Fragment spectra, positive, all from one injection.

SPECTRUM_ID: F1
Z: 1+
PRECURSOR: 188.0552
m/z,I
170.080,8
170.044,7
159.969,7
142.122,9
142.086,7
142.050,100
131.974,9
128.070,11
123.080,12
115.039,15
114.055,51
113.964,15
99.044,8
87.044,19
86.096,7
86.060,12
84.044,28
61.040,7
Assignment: The ion is C7H10NO5+. This scan alone may not settle the call. Retention 24 s.
Candidates for C7H9NO5 [M+H]+, with the chance of each: Macpca, O=C(O)CC(=O)NC1(C(=O)O)CC1 0.20 | not listed 0.80
Peaks: 84.044: C4H6NO+ | 86.060: C4H8NO+ | 87.044: C4H7O2+ | 99.044: C5H7O2+ | 114.055: C5H8NO2+ | 115.039: C5H7O3+ | 142.050: C6H8NO3+ | 170.044: C7H8NO4+

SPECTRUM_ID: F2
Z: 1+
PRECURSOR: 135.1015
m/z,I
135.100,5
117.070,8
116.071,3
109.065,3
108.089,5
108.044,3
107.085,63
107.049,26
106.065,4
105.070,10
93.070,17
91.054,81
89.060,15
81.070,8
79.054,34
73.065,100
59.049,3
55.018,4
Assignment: Ion C6H15O3+, likely [M+H]+ of C6H14O3; structure open. Retention 48 s.

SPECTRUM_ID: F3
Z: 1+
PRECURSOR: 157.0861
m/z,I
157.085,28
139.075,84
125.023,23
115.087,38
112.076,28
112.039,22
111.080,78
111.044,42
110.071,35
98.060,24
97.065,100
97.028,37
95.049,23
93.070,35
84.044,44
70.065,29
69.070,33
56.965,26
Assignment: Losses from the precursor: H2O to 139.075, CH2O2 to 111.080, C2H6O to 111.044, C2H4O2 to 97.065. Fragments with one fitting formula: 139.075 C8H11O2+, 115.087 C5H11N2O+, 112.076 C6H10NO+, 112.039 C5H6NO2+, 111.080 C7H11O+, 111.044 C6H7O2+, 110.071 C5H8N3+, 98.060 C5H8NO+, 97.065 C6H9O+, 97.028 C5H5O2+, 95.049 C6H7O+, 93.070 C7H9+, 84.044 C4H6NO+, 69.070 C5H9+. Often a marker: 110.071 (histidine immonium), 84.044 (glutamate or glutamine fragment); isomers are possible. Retention 23 s.

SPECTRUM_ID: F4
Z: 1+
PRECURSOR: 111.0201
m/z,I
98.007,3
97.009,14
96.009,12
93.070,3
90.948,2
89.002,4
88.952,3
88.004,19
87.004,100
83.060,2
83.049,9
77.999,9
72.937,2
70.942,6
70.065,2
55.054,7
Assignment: Unknown. Retention 13 s.

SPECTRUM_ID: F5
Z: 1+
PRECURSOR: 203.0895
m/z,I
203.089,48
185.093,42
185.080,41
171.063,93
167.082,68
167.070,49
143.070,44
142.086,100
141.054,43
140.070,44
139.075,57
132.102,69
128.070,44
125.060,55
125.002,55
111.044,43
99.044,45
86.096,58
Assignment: Losses from the precursor: CH4O to 171.063. Fragments with one fitting formula: 143.070 C7H11O3+, 141.054 C7H9O3+, 140.070 C7H10NO2+, 139.075 C8H11O2+, 128.070 C6H10NO2+, 125.060 C7H9O2+, 111.044 C6H7O2+, 99.044 C5H7O2+. Retention 32 s.

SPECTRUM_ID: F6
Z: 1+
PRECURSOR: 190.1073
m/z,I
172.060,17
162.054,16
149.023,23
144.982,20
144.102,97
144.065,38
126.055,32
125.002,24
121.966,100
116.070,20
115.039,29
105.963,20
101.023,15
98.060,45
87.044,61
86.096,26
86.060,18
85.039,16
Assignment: The ion is C8H16NO4+. Retention 27 s.
Peaks: 86.060: C4H8NO+ | 86.096: C5H12N+ | 87.044: C4H7O2+ | 98.060: C5H8NO+ | 101.023: C4H5O3+ | 115.039: C5H7O3+ | 116.070: C5H10NO2+ | 126.055: C6H8NO2+ | 144.065: C6H10NO3+ | 144.102: C7H14NO2+

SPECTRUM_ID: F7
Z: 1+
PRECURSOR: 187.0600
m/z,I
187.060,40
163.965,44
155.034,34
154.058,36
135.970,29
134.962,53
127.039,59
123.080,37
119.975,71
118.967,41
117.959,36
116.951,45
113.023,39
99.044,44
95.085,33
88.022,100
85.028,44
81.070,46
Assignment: The ion is C8H11O5+. This scan alone may not settle the call. Retention 12 s.

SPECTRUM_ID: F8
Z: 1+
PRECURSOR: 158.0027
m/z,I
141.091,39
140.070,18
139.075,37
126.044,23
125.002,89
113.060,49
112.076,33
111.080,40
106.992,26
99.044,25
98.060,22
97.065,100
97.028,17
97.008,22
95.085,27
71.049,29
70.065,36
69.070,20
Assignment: Fragments with one fitting formula: 97.028 C5H5O2+. Retention 33 s.

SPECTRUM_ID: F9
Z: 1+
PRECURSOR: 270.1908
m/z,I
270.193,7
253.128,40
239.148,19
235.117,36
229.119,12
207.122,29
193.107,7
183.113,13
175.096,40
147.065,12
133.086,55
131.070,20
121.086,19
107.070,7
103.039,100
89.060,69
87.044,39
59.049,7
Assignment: Best ion formula, uncertain: C11H28NO6+. Another ion of the same compound would help confirm this. Retention 41 s.
Peaks: 59.049: C3H7O+ | 87.044: C4H7O2+ | 89.060: C4H9O2+ | 103.039: C4H7O3+ | 107.070: C4H11O3+ | 121.086: C5H13O3+ | 131.070: C6H11O3+ | 133.086: C6H13O3+ | 147.065: C6H11O4+ | 175.096: C8H15O4+ | 193.107: C8H17O5+ | 207.122: C9H19O5+ | 239.148: C10H23O6+ | 270.193: precursor

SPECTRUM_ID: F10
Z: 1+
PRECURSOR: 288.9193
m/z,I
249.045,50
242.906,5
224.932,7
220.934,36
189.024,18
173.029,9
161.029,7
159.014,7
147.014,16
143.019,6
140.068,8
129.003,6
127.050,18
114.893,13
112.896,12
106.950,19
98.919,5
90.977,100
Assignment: Reads as inorganic or metal-containing ion. This scan alone may not settle the call. Retention 15 s.

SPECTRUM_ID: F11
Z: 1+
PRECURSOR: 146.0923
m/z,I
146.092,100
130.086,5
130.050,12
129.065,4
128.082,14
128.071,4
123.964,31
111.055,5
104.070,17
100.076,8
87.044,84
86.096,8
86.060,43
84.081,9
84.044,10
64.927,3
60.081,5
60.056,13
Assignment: [M+H]+ of C5H11N3O2; best candidate, uncertain: 4-guanidinobutanoic acid, NC(N)=NCCCC(=O)O. Class: Carboxylic acids and derivatives. Retention 21 s.
Candidates for C5H11N3O2 [M+H]+, with the chance of each: 4-guanidinobutanoic acid, NC(N)=NCCCC(=O)O 0.57 | 4-(hydrazinylmethylideneamino)butanoic acid, NN=CNCCCC(=O)O 0.07 | not listed 0.36
Peaks: 60.081: C3H10N+ | 84.044: C4H6NO+ | 86.060: C4H8NO+ | 87.044: C4H7O2+ | 104.070: C4H10NO2+ | 111.055: C5H7N2O+ | 128.082: C5H10N3O+ | 129.065: C5H9N2O2+ | 146.092: precursor

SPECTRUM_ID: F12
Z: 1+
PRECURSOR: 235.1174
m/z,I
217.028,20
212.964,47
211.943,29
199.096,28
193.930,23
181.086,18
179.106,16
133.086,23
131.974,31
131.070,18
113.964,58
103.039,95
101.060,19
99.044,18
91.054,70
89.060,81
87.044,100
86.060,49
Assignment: Best ion formula, uncertain: C10H19O6+. Retention 42 s.
Candidates for C10H18O6 [M+H]+, with the chance of each: O=C1COCCOCCOCCOCCO1 (in silico) 0.10 | not listed 0.90
Peaks: 87.044: C4H7O2+ | 89.060: C4H9O2+ | 91.054: C7H7+ | 99.044: C5H7O2+ | 101.060: C5H9O2+ | 103.039: C4H7O3+ | 131.070: C6H11O3+ | 133.086: C6H13O3+ | 181.086: C10H13O3+ | 199.096: C10H15O4+

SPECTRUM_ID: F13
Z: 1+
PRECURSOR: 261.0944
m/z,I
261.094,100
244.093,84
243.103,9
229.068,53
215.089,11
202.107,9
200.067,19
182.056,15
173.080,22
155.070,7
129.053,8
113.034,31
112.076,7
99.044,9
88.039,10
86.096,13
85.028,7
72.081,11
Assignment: Losses from the precursor: CH4O to 229.068, CH2O2 to 215.089. Fragments with one fitting formula: 155.070 C8H11O3+, 113.034 C4H5N2O2+, 112.076 C6H10NO+, 99.044 C5H7O2+, 88.039 C3H6NO2+, 86.096 C5H12N+, 85.028 C4H5O2+, 72.081 C4H10N+. Retention 30 s.

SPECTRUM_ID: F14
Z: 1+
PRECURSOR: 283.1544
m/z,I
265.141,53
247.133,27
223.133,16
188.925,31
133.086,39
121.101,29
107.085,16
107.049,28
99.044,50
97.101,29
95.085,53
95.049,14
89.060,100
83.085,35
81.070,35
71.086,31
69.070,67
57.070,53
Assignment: Ion C15H23O5+, likely [M+H]+ of C15H22O5; structure open. Retention 8 s.
Peaks: 57.070: C4H9+ | 69.070: C5H9+ | 71.086: C5H11+ | 81.070: C6H9+ | 83.085: C6H11+ | 89.060: C4H9O2+ | 95.049: C6H7O+ | 95.085: C7H11+ | 97.101: C7H13+ | 99.044: C5H7O2+ | 107.049: C7H7O+ | 107.085: C8H11+ | 121.101: C9H13+ | 133.086: C6H13O3+ | 223.133: C13H19O3+ | 247.133: C15H19O3+

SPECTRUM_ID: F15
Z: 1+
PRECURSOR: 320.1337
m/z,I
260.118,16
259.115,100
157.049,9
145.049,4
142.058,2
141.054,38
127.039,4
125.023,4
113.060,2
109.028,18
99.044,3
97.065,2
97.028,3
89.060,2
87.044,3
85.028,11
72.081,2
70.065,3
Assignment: Ion C13H22NO8+, likely [M+NH4]+ of C13H18O8; structure open. Some main peaks are unassigned, so the spectrum may be mixed. Retention 30 s.

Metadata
Source given for the study: built environment
MS platform: Q Exactive
Setting: office building
Surface location: building_door_handle
Extract: 50% ethanol
Material: metal surface swab
Method: C18 positive ESI Q Exactive Plus
Study: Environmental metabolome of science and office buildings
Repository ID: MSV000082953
